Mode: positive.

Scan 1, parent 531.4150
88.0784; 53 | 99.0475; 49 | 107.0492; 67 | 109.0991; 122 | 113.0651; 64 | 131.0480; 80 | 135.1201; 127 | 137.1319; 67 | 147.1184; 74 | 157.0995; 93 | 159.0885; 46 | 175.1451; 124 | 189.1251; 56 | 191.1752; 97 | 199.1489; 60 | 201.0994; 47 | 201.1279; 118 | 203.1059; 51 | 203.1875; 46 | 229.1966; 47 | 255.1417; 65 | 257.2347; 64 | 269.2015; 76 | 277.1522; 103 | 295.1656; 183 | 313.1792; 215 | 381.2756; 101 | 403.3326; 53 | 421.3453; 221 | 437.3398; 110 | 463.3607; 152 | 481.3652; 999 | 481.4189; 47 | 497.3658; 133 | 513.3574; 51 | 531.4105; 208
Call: Composition C32H55N2O4+; not identified further. This ion alone may not settle the call. Retention time: 627 s.

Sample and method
Source given for the study: eudicotyledons
Instrument: Maxis II q-TOF
Preparation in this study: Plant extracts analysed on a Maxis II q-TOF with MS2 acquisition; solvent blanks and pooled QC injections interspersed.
Data set: Various plant parts
